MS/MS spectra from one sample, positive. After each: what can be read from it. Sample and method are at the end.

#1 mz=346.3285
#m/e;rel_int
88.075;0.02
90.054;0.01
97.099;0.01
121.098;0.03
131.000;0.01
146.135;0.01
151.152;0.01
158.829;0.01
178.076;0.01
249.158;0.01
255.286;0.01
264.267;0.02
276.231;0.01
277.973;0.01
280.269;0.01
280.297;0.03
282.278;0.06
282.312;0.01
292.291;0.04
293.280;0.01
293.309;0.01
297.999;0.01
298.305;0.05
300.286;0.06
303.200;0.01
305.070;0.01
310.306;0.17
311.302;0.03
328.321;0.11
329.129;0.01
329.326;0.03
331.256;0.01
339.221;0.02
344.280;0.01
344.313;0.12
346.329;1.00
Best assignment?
Ion formula C20H44NO3+; adduct and structure open. A better scan would help confirm this. Retention 7.4 min.

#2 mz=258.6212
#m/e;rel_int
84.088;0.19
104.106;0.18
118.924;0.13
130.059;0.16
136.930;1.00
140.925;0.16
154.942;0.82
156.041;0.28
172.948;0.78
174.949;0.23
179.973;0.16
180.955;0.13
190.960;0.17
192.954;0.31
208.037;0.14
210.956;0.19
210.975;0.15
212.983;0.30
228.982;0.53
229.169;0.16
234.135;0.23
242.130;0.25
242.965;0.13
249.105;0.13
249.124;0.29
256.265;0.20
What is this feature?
Reads as inorganic or metal-containing ion. A better scan would help confirm this. Retention 7.0 min.

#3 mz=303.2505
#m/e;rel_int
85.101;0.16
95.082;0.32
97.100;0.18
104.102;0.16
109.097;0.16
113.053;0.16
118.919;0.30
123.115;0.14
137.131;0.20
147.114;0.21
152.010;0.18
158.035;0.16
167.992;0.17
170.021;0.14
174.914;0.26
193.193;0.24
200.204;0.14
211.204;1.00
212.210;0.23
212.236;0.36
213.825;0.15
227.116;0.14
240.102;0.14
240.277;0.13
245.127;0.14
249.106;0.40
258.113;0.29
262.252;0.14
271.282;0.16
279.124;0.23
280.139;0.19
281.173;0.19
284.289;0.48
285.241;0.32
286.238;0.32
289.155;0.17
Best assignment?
Tentative composition C17H35O4+. Much of the strong signal is not assigned to this ion. Retention 7.2 min.

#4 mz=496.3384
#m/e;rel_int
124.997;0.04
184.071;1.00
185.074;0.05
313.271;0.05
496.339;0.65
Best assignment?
Ion formula C24H51NO7P+; adduct and structure open. A better scan would help confirm this. Retention 7.4 min.

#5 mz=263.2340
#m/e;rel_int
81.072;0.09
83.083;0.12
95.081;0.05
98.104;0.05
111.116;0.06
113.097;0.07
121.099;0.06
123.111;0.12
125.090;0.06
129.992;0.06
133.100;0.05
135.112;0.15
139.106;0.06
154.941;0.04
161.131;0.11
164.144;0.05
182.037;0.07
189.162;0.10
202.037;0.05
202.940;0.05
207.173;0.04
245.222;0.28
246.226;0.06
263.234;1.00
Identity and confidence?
Ion formula C18H31O+; adduct and structure open. A better scan would help confirm this. Retention 7.7 min.

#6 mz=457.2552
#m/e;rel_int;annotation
117.071;0.04;C9H9+
119.086;0.08;C9H11+
140.069;0.03;
145.092;0.03;
161.128;0.03;
163.154;0.04;
168.977;0.03;
175.111;0.05;C12H15O+
175.144;0.03;
187.148;0.06;C14H19+
189.148;0.04;
193.151;0.05;
203.181;0.08;
204.174;0.04;
205.195;0.06;C15H25+
215.134;0.03;
245.225;0.03;
247.056;0.05;
249.177;0.04;
263.200;0.04;
285.241;1.00;C17H33O3+ (loss of C3H9O6P)
286.246;0.14;
287.241;0.04;
365.214;0.04;
397.308;0.04;
397.972;0.04;
411.321;0.04;
421.239;0.17;
421.342;0.04;
437.250;0.04;
439.244;0.08;C20H40O8P+ (loss of H2O)
439.325;0.05;
439.360;0.09;
452.310;0.05;
455.351;0.09;
457.259;0.05;C20H42O9P+ (precursor)
Annotation?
A weak lead: LPG 14:0, C20H41O9P, [M+H]+. Retention 7.0 min.

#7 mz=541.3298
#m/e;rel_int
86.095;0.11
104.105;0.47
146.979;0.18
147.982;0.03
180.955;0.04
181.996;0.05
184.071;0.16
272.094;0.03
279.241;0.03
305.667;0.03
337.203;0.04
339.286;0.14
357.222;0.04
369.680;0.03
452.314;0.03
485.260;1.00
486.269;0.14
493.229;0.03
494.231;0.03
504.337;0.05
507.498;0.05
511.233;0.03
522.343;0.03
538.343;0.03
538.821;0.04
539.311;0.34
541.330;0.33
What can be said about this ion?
By mass alone: 104.105 C5H14NO+, 86.095 C5H12N+. No confident formula. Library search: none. Retention 7.8 min.

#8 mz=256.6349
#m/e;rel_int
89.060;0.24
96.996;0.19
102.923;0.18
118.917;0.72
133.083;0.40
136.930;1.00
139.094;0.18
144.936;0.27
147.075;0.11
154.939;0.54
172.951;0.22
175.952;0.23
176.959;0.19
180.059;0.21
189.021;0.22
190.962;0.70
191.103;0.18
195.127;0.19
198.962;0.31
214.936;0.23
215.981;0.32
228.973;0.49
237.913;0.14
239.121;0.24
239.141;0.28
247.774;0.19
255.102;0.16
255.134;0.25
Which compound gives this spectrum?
No confident formula. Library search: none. Retention 7.7 min.

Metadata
Sample origin: Mus musculus
MS platform: maXis
Preparation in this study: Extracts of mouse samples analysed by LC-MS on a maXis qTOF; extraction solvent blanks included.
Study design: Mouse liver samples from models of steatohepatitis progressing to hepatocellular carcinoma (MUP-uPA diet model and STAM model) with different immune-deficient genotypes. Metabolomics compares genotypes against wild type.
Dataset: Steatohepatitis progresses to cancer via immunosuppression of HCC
